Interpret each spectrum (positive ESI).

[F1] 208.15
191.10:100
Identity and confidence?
Tentative composition C12H19N2O+. What was isolated is the M+1 isotope of that ion. RT = 1005 s Energy setting: 35.

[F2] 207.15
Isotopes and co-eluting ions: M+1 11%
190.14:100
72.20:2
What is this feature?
Ion formula C12H19N2O+; adduct and structure open. This scan alone may not settle the call. RT = 1006 s Energy setting: 35.

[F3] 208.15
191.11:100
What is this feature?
Tentative composition C12H19N2O+. What was isolated is the M+1 isotope of that ion. RT = 1007 s Energy setting: 35.

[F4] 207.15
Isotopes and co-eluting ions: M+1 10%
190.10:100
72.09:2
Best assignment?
Ion formula C12H19N2O+; adduct and structure open. This scan alone may not settle the call. RT = 1007 s Energy setting: 35.

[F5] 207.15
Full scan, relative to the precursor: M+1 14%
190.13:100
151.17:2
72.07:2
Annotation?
Ion formula C12H19N2O+; adduct and structure open. This scan alone may not settle the call. RT = 1009 s Energy setting: 35.

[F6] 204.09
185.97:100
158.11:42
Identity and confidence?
Tentative composition C8H14NO5+. This scan alone may not settle the call. RT = 1012 s Energy setting: 35.

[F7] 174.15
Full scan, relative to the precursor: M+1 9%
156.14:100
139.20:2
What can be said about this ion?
Tentative composition C9H20NO2+. This scan alone may not settle the call. RT = 1026 s Energy setting: 35.

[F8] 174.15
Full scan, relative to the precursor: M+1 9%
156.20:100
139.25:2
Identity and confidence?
Tentative composition C9H20NO2+. This scan alone may not settle the call. RT = 1028 s Energy setting: 35.

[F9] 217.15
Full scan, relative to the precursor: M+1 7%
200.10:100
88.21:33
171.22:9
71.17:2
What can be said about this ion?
Tentative composition C10H21N2O3+. This scan alone may not settle the call. RT = 1046 s Energy setting: 35.

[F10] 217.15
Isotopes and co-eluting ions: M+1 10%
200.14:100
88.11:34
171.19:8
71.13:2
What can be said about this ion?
Tentative composition C10H21N2O3+. This scan alone may not settle the call. RT = 1049 s Energy setting: 35.

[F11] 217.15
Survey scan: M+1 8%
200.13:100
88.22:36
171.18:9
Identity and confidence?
Tentative composition C10H21N2O3+. This scan alone may not settle the call. RT = 1051 s Energy setting: 35.

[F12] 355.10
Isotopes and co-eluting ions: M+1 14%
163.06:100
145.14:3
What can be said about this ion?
[M+H]+ of C16H18O9; probably Chlorogenic Acid, O=C(C=Cc1ccc(O)c(O)c1)OC1CC(O)(C(=O)O)CC(O)C1O or a near isomer. This scan alone may not settle the call. Confidence 0.81. RT = 1056 s Energy setting: 35.
Candidates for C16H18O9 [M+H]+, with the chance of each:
  Chlorogenic Acid, O=C(C=Cc1ccc(O)c(O)c1)OC1CC(O)(C(=O)O)CC(O)C1O (43%)
  Cryptochlorogenic acid, O=C(C=Cc1ccc(O)c(O)c1)OC1C(O)CC(O)(C(=O)O)CC1O (10%)
  1-Caffeoylquinic acid, O=C(C=Cc1ccc(O)c(O)c1)OC1(C(=O)O)CC(O)C(O)C(O)C1 (8%)
  O=C(C=Cc1ccc(O)c(O)c1)OC1CC(O)C(C(=O)O)C(O)C1O (3%)
  O=C(C=Cc1ccc(O)c(O)c1)OC(=O)C1(O)CC(O)C(O)C(O)C1 (3%)
  other (33%)

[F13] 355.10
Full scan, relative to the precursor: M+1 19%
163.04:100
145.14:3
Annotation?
Ion formula C16H19O9+; adduct and structure open. This scan alone may not settle the call. RT = 1059 s Energy setting: 35.

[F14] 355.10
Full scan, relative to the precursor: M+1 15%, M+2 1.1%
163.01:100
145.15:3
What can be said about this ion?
Ion formula C16H19O9+; adduct and structure open. This scan alone may not settle the call. RT = 1066 s Energy setting: 35.

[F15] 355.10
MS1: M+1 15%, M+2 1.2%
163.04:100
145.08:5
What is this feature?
Ion formula C16H19O9+; adduct and structure open. This scan alone may not settle the call. RT = 1067 s Energy setting: 35.

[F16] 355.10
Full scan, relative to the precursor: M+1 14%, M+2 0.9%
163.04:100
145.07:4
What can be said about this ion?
Ion formula C16H19O9+; adduct and structure open. This scan alone may not settle the call. RT = 1069 s Energy setting: 35.

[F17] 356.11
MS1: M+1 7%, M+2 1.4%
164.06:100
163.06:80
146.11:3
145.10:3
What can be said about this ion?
[M+H]+ of C16H18O9; probably Chlorogenic Acid, O=C(C=Cc1ccc(O)c(O)c1)OC1CC(O)(C(=O)O)CC(O)C1O or a near isomer. What was isolated is the M+1 isotope of that ion. Confidence 0.77. RT = 1069 s Energy setting: 35.

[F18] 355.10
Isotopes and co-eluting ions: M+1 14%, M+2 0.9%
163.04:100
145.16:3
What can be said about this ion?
Ion formula C16H19O9+; adduct and structure open. This scan alone may not settle the call. RT = 1070 s Energy setting: 35.

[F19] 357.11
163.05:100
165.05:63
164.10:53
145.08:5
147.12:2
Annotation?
Tentative composition C16H19O9+. What was isolated is the M+2 isotope of that ion. The spectrum may be mixed. RT = 1071 s Energy setting: 35.

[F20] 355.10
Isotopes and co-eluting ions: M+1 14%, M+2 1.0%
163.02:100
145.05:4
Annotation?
[M+H]+ of C16H18O9; probably Chlorogenic Acid, O=C(C=Cc1ccc(O)c(O)c1)OC1CC(O)(C(=O)O)CC(O)C1O or a near isomer. This scan alone may not settle the call. Confidence 0.81. RT = 1072 s Energy setting: 35.
Candidates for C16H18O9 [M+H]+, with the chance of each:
  Chlorogenic Acid, O=C(C=Cc1ccc(O)c(O)c1)OC1CC(O)(C(=O)O)CC(O)C1O (43%)
  Cryptochlorogenic acid, O=C(C=Cc1ccc(O)c(O)c1)OC1C(O)CC(O)(C(=O)O)CC1O (10%)
  1-Caffeoylquinic acid, O=C(C=Cc1ccc(O)c(O)c1)OC1(C(=O)O)CC(O)C(O)C(O)C1 (8%)
  O=C(C=Cc1ccc(O)c(O)c1)OC1CC(O)C(C(=O)O)C(O)C1O (3%)
  O=C(C=Cc1ccc(O)c(O)c1)OC(=O)C1(O)CC(O)C(O)C(O)C1 (3%)
  other (33%)

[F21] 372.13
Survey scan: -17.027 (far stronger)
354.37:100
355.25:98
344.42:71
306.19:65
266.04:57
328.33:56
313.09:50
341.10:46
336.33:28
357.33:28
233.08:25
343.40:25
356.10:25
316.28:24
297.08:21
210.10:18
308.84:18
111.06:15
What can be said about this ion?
Tentative composition C16H22NO9+. Another ion of the same compound would help confirm this. RT = 1073 s Energy setting: 35.

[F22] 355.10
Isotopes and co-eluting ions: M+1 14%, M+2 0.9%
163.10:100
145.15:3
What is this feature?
Ion formula C16H19O9+; adduct and structure open. This scan alone may not settle the call. RT = 1073 s Energy setting: 35.

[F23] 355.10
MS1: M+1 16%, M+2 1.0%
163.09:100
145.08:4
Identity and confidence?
Ion formula C16H19O9+; adduct and structure open. This scan alone may not settle the call. RT = 1078 s Energy setting: 35.

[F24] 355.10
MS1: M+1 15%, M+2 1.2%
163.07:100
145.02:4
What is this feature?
Ion formula C16H19O9+; adduct and structure open. This scan alone may not settle the call. RT = 1079 s Energy setting: 35.

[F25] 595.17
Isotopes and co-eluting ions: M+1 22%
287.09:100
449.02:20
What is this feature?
Tentative composition C27H31O15+. This scan alone may not settle the call. Confidence 0.88. RT = 1267 s Energy setting: 35.
Candidates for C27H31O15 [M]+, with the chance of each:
  Cyanidin-3-O-rutinoside, CC1OC(OCC2OC(Oc3cc4c(O)cc(O)cc4[o+]c3-c3ccc(O)c(O)c3)C(O)C(O)C2O)C(O)C(O)C1O (26%)
  other (74%)

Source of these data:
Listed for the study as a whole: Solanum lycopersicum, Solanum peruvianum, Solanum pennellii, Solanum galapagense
MS platform: LTQ-FT (Thermo Fisher Scientific)
Sample: cultivar: LA1777; tissue: fruit; organism: Solanum habrochaites
Title: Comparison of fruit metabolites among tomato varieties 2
